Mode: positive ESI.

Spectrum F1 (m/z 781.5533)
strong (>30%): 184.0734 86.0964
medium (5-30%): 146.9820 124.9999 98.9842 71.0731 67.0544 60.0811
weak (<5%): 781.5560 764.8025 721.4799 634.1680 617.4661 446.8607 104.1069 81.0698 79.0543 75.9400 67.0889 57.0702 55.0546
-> Fragments with one fitting formula: 86.0964 C5H12N+, 67.0544 C5H7+, 60.0811 C3H10N+. RT = 10.8 min

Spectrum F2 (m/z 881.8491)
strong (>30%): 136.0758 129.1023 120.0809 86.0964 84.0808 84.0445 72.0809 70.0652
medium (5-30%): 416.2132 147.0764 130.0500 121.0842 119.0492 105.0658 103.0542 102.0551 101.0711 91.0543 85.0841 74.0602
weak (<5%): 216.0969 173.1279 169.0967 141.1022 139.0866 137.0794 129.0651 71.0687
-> Fragments with one fitting formula: 147.0764 C5H11N2O3+, 130.0500 C5H8NO3+, 120.0809 C8H10N+, 105.0658 C3H9N2O2+, 103.0542 C8H7+, 102.0551 C4H8NO2+, 101.0711 C4H9N2O+, 91.0543 C7H7+, 86.0964 C5H12N+, 84.0808 C5H10N+, 84.0445 C4H6NO+, 74.0602 C3H8NO+, 72.0809 C4H10N+, 70.0652 C4H8N+. Commonly read as 120.0809 (phenylalanine immonium), 91.0543 (benzyl or tropylium), 86.0964 (leucine or isoleucine immonium), though other structures fit. RT = 9.1 min

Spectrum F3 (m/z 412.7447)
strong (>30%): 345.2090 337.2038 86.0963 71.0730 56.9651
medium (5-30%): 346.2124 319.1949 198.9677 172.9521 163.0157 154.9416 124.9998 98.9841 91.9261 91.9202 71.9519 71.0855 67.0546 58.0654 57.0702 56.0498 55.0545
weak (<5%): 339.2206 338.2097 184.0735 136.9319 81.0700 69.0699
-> Fragments with one fitting formula: 86.0963 C5H12N+, 71.0855 C5H11+, 67.0546 C5H7+, 58.0654 C3H8N+, 57.0702 C4H9+, 56.0498 C3H6N+, 55.0545 C4H7+. RT = 12.6 min

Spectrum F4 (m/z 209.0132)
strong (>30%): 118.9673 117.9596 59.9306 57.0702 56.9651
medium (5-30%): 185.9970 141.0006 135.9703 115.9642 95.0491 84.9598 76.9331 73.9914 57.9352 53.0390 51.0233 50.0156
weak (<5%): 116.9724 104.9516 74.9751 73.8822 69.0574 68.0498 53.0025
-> Likely inorganic or metal-containing ion. RT = 12.3 min

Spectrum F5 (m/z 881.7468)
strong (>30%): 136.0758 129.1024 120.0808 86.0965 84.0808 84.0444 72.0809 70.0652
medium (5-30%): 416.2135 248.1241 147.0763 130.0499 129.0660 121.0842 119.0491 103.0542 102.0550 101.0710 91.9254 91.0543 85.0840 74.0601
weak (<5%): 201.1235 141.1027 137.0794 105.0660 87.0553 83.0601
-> Fragments with one fitting formula: 147.0763 C5H11N2O3+, 130.0499 C5H8NO3+, 129.0660 C5H9N2O2+, 120.0808 C8H10N+, 103.0542 C8H7+, 102.0550 C4H8NO2+, 101.0710 C4H9N2O+, 91.0543 C7H7+, 86.0965 C5H12N+, 84.0808 C5H10N+, 84.0444 C4H6NO+, 74.0601 C3H8NO+, 72.0809 C4H10N+, 70.0652 C4H8N+. Commonly read as 120.0808 (phenylalanine immonium), 91.0543 (benzyl or tropylium), 86.0965 (leucine or isoleucine immonium), though other structures fit. RT = 9.1 min

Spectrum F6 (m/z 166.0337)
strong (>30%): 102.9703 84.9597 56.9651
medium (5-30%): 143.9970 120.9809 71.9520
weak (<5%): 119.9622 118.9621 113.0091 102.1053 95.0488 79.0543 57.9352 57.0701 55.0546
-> Likely inorganic or metal-containing ion. RT = 6.4 min

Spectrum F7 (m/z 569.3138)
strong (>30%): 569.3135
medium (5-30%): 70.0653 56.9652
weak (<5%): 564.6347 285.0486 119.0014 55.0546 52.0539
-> Fragments with one fitting formula: 70.0653 C4H8N+, 55.0546 C4H7+. Commonly read as 70.0653 (proline immonium), though other structures fit. RT = 5.9 min

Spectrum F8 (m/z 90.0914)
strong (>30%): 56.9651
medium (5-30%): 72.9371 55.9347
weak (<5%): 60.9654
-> Tentative composition C4H12NO+. Another ion of the same compound would help confirm this. Much of the strong signal is not assigned to this ion. RT = 5.3 min

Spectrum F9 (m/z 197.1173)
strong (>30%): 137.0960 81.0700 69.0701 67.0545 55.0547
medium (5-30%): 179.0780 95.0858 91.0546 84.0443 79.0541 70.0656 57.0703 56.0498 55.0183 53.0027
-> Neutral losses: C2H4O2 to 137.0960. Fragments with one fitting formula: 95.0858 C7H11+, 91.0546 C7H7+, 81.0700 C6H9+, 79.0541 C6H7+, 69.0701 C5H9+, 67.0545 C5H7+, 57.0703 C4H9+, 55.0547 C4H7+, 55.0183 C3H3O+. RT = 10.5 min

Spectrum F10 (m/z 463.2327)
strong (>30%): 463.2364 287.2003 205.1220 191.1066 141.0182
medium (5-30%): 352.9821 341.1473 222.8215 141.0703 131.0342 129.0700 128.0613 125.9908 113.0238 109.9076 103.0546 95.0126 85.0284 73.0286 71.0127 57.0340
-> Neutral losses: C6H8O6 to 287.2003. Candidate ion formulas, none certain: C25H35O8+ (84% of fragment height). If right, neutral C25H34O8, [M+H]+. Assuming C25H35O8+: peaks explained: 287.2003 C19H27O2+, 205.1220 C13H17O2+, 191.1066 C12H15O2+, 141.0703 C11H9+, 141.0182 C6H5O4+, 131.0342 C5H7O4+, 129.0700 C10H9+, 113.0238 C5H5O3+, 103.0546 C8H7+, 95.0126 C5H3O2+, 85.0284 C4H5O2+, 73.0286 C3H5O2+, 71.0127 C3H3O2+, 57.0340 C3H5O+. RT = 10.2 min

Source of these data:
Species: Homo sapiens
Acquired on: Q Exactive
Clinical group: first episode psychosis
Material: plasma
Data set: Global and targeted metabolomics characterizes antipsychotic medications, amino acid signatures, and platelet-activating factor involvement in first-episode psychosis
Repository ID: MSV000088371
